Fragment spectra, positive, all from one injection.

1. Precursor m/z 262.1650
- 60-100%: 163.0864 / 189.0695 / 198.1130 [C10H16NO3+ (C2H8O2 lost)]
- 25-60%: 70.0654 / 100.0757 / 101.0599 [C5H9O2+] / 164.9206 / 182.0813 [C9H12NO3+ (C3H12O2 lost)] / 216.1229 [C10H18NO4+ (C2H6O lost)] / 244.1180
Call: Composition C12H24NO5+; not identified further. A better scan would help confirm this. Estimated probability 0.93. Elutes at 47 s.

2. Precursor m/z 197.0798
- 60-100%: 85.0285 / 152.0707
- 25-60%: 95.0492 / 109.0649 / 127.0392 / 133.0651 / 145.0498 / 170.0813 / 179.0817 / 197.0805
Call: By mass alone: 152.0707 C8H10NO2+, 145.0498 C6H9O4+, 127.0392 C6H7O3+, 109.0649 C7H9O+, 95.0492 C6H7O+, 85.0285 C4H5O2+. Elutes at 53 s.

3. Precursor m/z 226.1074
- 60-100%: 226.1074 [C11H16NO4+ precursor]
- 25-60%: 101.0598 [C5H9O2+] / 126.0552 [C6H8NO2+]
- 5-25%: 55.0547 [C4H7+] / 70.0654 [C4H8N+] / 83.0492 [C5H7O+] / 112.0871 / 153.0548 [C8H9O3+ (C3H7NO lost)] / 161.1073 / 207.1131
Call: C11H16NO4+; most likely C11H15NO4 as [M+H]+. No structure assigned. Estimated probability 0.76. Elutes at 60 s.
Candidates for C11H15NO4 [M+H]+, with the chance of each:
5-(3-hydroxy-2-methyl-4-oxo-1-pyridinyl)pentanoic acid, Cc1c(O)c(=O)ccn1CCCCC(=O)O (0.17)
other (0.83)

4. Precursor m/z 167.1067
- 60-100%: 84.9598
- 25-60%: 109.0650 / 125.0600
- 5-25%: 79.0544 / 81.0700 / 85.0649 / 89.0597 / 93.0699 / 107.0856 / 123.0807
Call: Mass differences fit C3H6 to 125.0600, C2H4O2 to 107.0856, C6H6 to 89.0597. By mass alone: 125.0600 C7H9O2+, 123.0807 C8H11O+, 109.0650 C7H9O+, 107.0856 C8H11+, 93.0699 C7H9+, 89.0597 C4H9O2+, 85.0649 C5H9O+, 81.0700 C6H9+, 79.0544 C6H7+. Elutes at 60 s.

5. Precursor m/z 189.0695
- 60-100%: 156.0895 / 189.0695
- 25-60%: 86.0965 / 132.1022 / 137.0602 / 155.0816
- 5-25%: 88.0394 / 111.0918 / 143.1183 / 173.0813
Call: Mass differences fit H2S to 155.0816. By mass alone: 155.0816 C7H11N2O2+, 111.0918 C6H11N2+, 88.0394 C3H6NO2+, 86.0965 C5H12N+. Ranked ion formulas (unconfirmed): C7H13N2O2S+ 0.15. Elutes at 43 s.

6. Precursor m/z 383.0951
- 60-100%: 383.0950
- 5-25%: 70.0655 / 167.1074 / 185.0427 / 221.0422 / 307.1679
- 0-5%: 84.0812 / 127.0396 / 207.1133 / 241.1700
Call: Mass differences fit C6H10O5 to 221.0422. By mass alone: 167.1074 C10H15O2+, 127.0396 C6H7O3+, 84.0812 C5H10N+, 70.0655 C4H8N+. Elutes at 57 s.

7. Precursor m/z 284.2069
- 60-100%: 89.0597 [C4H9O2+] / 133.0862 [C6H13O3+] / 239.1489 [C10H23O6+ (C2H7N lost)]
- 5-25%: 55.0547 [C4H7+] / 83.0604 / 101.0599 [C5H9O2+] / 177.1124 / 183.1132 / 240.1522 / 267.1336
Call: [M+NH4]+ of C12H26O6; best candidate, uncertain: 3,6,9,12,15-Pentaoxaheptadecan-1-ol, CCOCCOCCOCCOCCOCCO. Estimated probability 0.52. Elutes at 56 s.
Candidates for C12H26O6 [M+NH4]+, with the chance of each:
3,6,9,12,15-Pentaoxaheptadecan-1-ol, CCOCCOCCOCCOCCOCCO (0.52)
other (0.48)

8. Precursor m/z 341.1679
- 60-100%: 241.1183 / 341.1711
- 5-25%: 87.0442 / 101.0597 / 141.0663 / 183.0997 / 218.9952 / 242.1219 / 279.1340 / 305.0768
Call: By mass alone: 141.0663 C6H9N2O2+, 101.0597 C5H9O2+, 87.0442 C4H7O2+. Elutes at 55 s.

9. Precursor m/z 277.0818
- 60-100%: 231.0765 [C12H11N2O3+ (CH2O2 lost)]
- 25-60%: 277.0820 [C13H13N2O5+ precursor]
- 5-25%: 232.0799 / 234.1601
- 0-5%: 84.0445 / 86.0601 [C4H8NO+] / 101.0598 / 131.0530 / 144.0811 / 153.1024
Call: Ion formula probably C13H13N2O5+. Estimated probability 0.80. Elutes at 56 s.

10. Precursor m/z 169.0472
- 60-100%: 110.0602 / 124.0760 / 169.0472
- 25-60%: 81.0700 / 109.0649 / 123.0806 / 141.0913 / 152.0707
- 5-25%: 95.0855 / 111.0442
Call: C6H10NaO4+; most likely C6H10O4 as [M+Na]+. No structure assigned. Much of the strong signal is not assigned to this ion. Elutes at 51 s.

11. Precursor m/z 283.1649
- 60-100%: 283.1652 [C14H23N2O4+ precursor]
- 25-60%: 89.0597 / 239.1489
- 5-25%: 83.0605 [C4H7N2+] / 101.0598 [C5H9O2+] / 133.0863 / 183.1131 [C9H15N2O2+] / 242.0111 / 259.9983 / 267.1336 [C13H19N2O4+ (CH4 lost)]
Call: Ion formula probably C14H23N2O4+. Another ion of the same compound would help confirm this. Estimated probability 0.68. Elutes at 54 s.

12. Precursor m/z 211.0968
- 60-100%: 149.0599 [C9H9O2+ (C2H6O2 lost)]
- 25-60%: 105.0337 [C7H5O+] / 167.0704 [C9H11O3+ (C2H4O lost)] / 193.9306
- 5-25%: 138.0918 / 166.0864 / 181.0862 [C10H13O3+ (CH2O lost)] / 184.0971 / 187.9171 / 194.0818
Call: C11H15O4+; most likely C11H14O4 as [M+H]+. No structure assigned. Estimated probability 0.76. Elutes at 50 s.

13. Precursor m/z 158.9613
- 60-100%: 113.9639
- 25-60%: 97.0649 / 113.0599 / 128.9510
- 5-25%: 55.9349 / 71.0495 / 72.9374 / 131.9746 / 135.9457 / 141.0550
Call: Reads as inorganic or metal-containing ion. Estimated probability 0.80. Elutes at 46 s.

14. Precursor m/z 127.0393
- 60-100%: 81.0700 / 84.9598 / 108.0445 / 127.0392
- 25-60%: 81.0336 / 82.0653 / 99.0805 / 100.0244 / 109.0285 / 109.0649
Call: Ion formula probably C6H7O3+. Much of the strong signal is not assigned to this ion. Elutes at 44 s.

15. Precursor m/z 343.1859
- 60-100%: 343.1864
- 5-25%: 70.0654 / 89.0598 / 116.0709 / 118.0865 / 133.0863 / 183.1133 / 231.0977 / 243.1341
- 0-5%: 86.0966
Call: Ranked ion formulas (unconfirmed): C16H27N2O6+ 0.88. The first would be C16H26N2O6 as [M+H]+. Assuming C16H27N2O6+: peaks explained: 243.1341 C11H19N2O4+, 231.0977 C9H15N2O5+, 183.1133 C9H15N2O2+, 133.0863 C6H13O3+, 118.0865 C5H12NO2+, 116.0709 C5H10NO2+, 89.0598 C4H9O2+, 86.0966 C5H12N+, 70.0654 C4H8N+. Elutes at 49 s.

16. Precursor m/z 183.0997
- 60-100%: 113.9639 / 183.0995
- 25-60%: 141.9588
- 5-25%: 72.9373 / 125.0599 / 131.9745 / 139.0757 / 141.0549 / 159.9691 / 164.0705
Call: Ion formula probably C6H11N6O+. A better scan would help confirm this. Much of the strong signal is not assigned to this ion. Elutes at 54 s.

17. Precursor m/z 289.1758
- 60-100%: 289.1759 [C13H25N2O5+ precursor]
- 5-25%: 101.0598 [C5H9O2+]
- 0-5%: 55.0548 [C4H7+] / 100.0757 [C5H10NO+] / 118.0866 [C5H12NO2+] / 143.1182 [C7H15N2O+] / 189.1239 [C8H17N2O3+] / 196.1087 [C11H16O3+•] / 230.0481 / 231.0518
Call: Ion formula probably C13H25N2O5+. Estimated probability 0.77. Elutes at 58 s.

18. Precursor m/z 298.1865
- 60-100%: 87.0442 [C4H7O2+] / 89.0597 [C4H9O2+] / 103.0391 [C4H7O3+] / 133.0863 [C6H13O3+] / 253.1284 [C10H21O7+ (C2H7N lost)]
- 25-60%: 170.0574 / 207.1231 [C9H19O5+ (C3H9NO2 lost)] / 235.1176 [C10H19O6+ (C2H9NO lost)] / 281.1495 / 283.1751
Call: Composition C12H28NO7+; not identified further. A better scan would help confirm this. Estimated probability 0.92. Elutes at 61 s.

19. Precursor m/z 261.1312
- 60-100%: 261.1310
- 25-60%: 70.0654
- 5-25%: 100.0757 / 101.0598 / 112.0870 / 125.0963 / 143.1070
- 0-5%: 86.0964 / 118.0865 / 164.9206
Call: By mass alone: 125.0963 C8H13O+, 118.0865 C5H12NO2+, 112.0870 C5H10N3+, 100.0757 C5H10NO+, 86.0964 C5H12N+, 70.0654 C4H8N+. Elutes at 59 s.

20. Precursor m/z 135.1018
- 60-100%: 73.0651 [C4H9O+ (C2H6O2 lost)]
- 5-25%: 59.0496 [C3H7O+ (C3H8O2 lost)] / 74.0685 / 89.0598 [C4H9O2+ (C2H6O lost)] / 91.0543
- 0-5%: 73.0287 / 81.0700 [C6H9+ (3 H2O lost)] / 88.0395 / 107.0855 / 109.0650
Call: [M+H]+ of C6H14O3; a weak lead is 2-(2-Ethoxyethoxy)ethanol, CCOCCOCCO or something close to it. Likely class: Organooxygen compounds. Estimated probability 0.52. Elutes at 46 s.
Candidates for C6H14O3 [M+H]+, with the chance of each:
2-(2-Ethoxyethoxy)ethanol, CCOCCOCCO (0.46)
other (0.54)

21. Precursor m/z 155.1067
- 60-100%: 97.0649 [C6H9O+ (C3H6O lost)] / 113.9639 / 155.1068 [C9H15O2+ precursor]
- 25-60%: 72.9374 / 95.0492 [C6H7O+ (C3H8O lost)] / 99.0441 [C5H7O2+ (C4H8 lost)] / 109.0650 [C7H9O+ (C2H6O lost)] / 111.0806 [C7H11O+ (C2H4O lost)] / 138.0917 / 139.0757 [C8H11O2+ (CH4 lost)]
Call: C9H15O2+; most likely C9H14O2 as [M+H]+. No structure assigned. Estimated probability 0.95. Elutes at 62 s.
Candidates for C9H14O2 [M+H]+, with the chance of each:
4-methyloct-3-ene-2,7-dione, CC(=O)C=C(C)CCC(C)=O (0.06)
3-methyloct-3-ene-2,7-dione, CC(=O)CCC=C(C)C(C)=O (0.06)
other (0.88)

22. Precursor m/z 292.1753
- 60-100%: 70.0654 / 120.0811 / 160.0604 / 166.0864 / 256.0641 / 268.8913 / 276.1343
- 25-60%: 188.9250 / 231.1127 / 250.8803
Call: Ion formula probably C13H26NO6+. A better scan would help confirm this. Much of the strong signal is not assigned to this ion. Elutes at 61 s.

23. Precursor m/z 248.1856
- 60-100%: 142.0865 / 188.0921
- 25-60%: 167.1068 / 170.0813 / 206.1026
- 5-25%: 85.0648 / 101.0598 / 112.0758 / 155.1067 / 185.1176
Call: Composition C12H26NO4+; not identified further. A better scan would help confirm this. Much of the strong signal is not assigned to this ion. Elutes at 44 s.

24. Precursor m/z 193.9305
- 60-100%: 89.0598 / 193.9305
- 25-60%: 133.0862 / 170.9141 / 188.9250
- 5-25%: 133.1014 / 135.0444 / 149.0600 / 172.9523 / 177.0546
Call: Unknown. Elutes at 62 s.

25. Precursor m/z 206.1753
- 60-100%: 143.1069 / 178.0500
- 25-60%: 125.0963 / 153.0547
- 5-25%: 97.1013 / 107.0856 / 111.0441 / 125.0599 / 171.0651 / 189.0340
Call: C10H24NO3+; most likely C10H20O3 as [M+NH4]+. No structure assigned. Elutes at 56 s.

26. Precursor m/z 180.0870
- 60-100%: 85.0285 [C4H5O2+ (C2H9NO3 lost)] / 111.9685 / 127.0392 [C6H7O3+ (2 H2O + NH3 lost)]
- 25-60%: 97.0285 [C5H5O2+ (CH9NO3 lost)] / 145.0499 [C6H9O4+ (H2O + NH3 lost)]
- 5-25%: 69.0338 [C4H5O+] / 99.0441 [C5H7O2+ (CH7NO3 lost)] / 112.9669 / 134.0603 / 138.0917
Call: C6H14NO5+; most likely C6H10O5 as [M+NH4]+. No structure assigned. Estimated probability 0.80. Elutes at 43 s.
Candidates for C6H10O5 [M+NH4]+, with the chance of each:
1,6-anhydro-b-glucose, OC1C2COC(O2)C(O)C1O (0.13)
3,6-anhydro-galactose, OC1OC2COC(C1O)C2O (0.05)
3-Deoxyglucosone, O=CC(=O)CC(O)C(O)CO (0.04)
2,5-Anhydro-mannose, O=CC1OC(CO)C(O)C1O (0.04)
O=CC(O)C(O)C1OC1CO (0.03)
other (0.71)

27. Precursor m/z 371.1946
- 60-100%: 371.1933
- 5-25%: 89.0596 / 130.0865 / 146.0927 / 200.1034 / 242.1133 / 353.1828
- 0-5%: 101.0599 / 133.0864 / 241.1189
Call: By mass alone: 146.0927 C5H12N3O2+, 133.0864 C6H13O3+, 130.0865 C6H12NO2+, 101.0599 C5H9O2+, 89.0596 C4H9O2+. Elutes at 50 s.

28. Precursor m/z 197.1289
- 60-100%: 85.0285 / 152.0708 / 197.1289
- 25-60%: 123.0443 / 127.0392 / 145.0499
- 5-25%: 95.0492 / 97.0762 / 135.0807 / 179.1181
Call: Mass differences fit H2O to 179.1181, C2H7N to 152.0708. By mass alone: 152.0708 C8H10NO2+, 135.0807 C9H11O+, 123.0443 C7H7O2+, 97.0762 C5H9N2+, 95.0492 C6H7O+, 85.0285 C4H5O2+. Elutes at 45 s.

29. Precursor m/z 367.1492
- 60-100%: 188.0710 [C11H10NO2+] / 229.0971 [C13H13N2O2+]
- 25-60%: 130.0656 [C9H8N+] / 144.0812 [C10H10N+] / 146.0602 [C9H8NO+] / 156.0812 [C11H10N+] / 332.1129 [C17H18NO6+ (H2O + NH3 lost)] / 349.1393 [C17H21N2O6+ (H2O lost)]
- 5-25%: 258.1135 [C15H16NO3+] / 331.1294 [C17H19N2O5+ (2 H2O lost)]
Call: Likely 1-beta-D-Glucopyranosyl-L-tryptophan, NC(Cc1cn(C2OC(CO)C(O)C(O)C2O)c2ccccc12)C(=O)O or a close isomer (C17H22N2O7, [M+H]+). Estimated probability 0.84. Elutes at 58 s.
Candidates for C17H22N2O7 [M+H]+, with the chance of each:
Tryptophan 2-C-mannoside, NC(Cc1c(C2OC(CO)C(O)C(O)C2O)[nH]c2ccccc12)C(=O)O (0.30)
1-beta-D-Glucopyranosyl-L-tryptophan, NC(Cc1cn(C2OC(CO)C(O)C(O)C2O)c2ccccc12)C(=O)O (0.22)
O=C(O)C1Cc2c([nH]c3ccccc23)C(C(O)C(O)C(O)C(O)CO)N1 (0.03)
other (0.45)

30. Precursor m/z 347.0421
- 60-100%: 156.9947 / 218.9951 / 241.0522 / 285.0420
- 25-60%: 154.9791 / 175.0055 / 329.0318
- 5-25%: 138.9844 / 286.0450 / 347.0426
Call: Reads as metal adduct ion. Estimated probability 0.59. Elutes at 53 s.

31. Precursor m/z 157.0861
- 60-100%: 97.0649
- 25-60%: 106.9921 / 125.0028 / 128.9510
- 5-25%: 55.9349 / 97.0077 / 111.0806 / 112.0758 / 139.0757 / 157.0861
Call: C8H13O3+; most likely C8H12O3 as [M+H]+. No structure assigned. Much of the strong signal is not assigned to this ion. Elutes at 48 s.

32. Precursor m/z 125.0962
- 60-100%: 55.0547 [C4H7+ (C4H6O lost)] / 83.0493 [C5H7O+ (C3H6 lost)] / 84.9598 / 107.0856 [C8H11+ (H2O lost)] / 125.0964 [C8H13O+ precursor]
- 25-60%: 69.0338 [C4H5O+ (C4H8 lost)] / 79.0544 [C6H7+ (C2H6O lost)] / 81.0700 [C6H9+ (C2H4O lost)] / 108.0445
- 5-25%: 83.0857 [C6H11+ (C2H2O lost)]
Call: C8H13O+; most likely C8H12O as [M+H]+. No structure assigned. Estimated probability 0.74. Elutes at 53 s.

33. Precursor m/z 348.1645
- 60-100%: 151.0755 [C9H11O2+]
- 5-25%: 85.0285 [C4H5O2+] / 152.0788 / 169.0862 [C9H13O3+] / 189.0876 / 268.8905
- 0-5%: 97.0285 / 127.0393 / 145.0498 / 146.0273
Call: Likely COc1cc(CCO)ccc1OC1OC(CO)C(O)C(O)C1O or a close isomer (C15H22O8, [M+NH4]+). Likely class: Organooxygen compounds. Estimated probability 0.78. Elutes at 62 s.
Candidates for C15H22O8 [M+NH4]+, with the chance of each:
COc1cc(CCO)ccc1OC1OC(CO)C(O)C(O)C1O (0.12)
COc1cc(CCOC2OC(CO)C(O)C(O)C2O)ccc1O (0.08)
COc1ccc(CCO)cc1OC1OC(CO)C(O)C(O)C1O (in silico) (0.03)
other (0.77)

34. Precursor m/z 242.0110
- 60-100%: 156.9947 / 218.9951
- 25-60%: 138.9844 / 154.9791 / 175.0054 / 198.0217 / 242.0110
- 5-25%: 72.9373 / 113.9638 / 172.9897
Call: Likely iron adduct ion: FeC8H12NO4+. Estimated probability 0.91. Elutes at 53 s.

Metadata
Sample origin: Homo sapiens
MS platform: Q Exactive
Study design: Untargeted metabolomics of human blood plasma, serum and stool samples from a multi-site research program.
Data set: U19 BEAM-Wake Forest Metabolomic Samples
Tags: Serum, Plasma, Fecal
